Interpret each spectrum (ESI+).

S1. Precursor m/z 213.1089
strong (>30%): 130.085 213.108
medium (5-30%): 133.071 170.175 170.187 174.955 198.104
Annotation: Unassigned. Retention 14.6 min.

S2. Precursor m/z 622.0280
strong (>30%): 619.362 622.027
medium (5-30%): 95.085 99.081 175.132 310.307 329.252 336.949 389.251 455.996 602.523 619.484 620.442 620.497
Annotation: Small ions: 95.085 C7H11+. Retention 13.2 min.

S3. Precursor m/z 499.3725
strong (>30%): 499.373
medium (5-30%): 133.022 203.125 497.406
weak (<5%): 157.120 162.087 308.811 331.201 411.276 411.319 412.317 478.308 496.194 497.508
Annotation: No confident match or formula. Retention 13.7 min.

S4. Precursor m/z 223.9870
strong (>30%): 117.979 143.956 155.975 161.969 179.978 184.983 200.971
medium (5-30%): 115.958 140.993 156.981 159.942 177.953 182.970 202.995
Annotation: Reads as inorganic or metal-containing ion. (p = 0.80). Retention 14.7 min.

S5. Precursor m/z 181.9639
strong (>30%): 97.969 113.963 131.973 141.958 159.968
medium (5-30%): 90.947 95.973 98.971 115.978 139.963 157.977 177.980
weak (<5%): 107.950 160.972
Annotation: Reads as inorganic or metal-containing ion. (p = 0.65). Retention 15.0 min.

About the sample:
Organism: Mus musculus
MS platform: Bruker impact HD (Q-TOF)
Preparation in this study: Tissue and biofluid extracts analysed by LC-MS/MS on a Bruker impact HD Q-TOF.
Sample: material: feces; time: embryonic day 17.5; treatment: saline (vehicle control)
Project: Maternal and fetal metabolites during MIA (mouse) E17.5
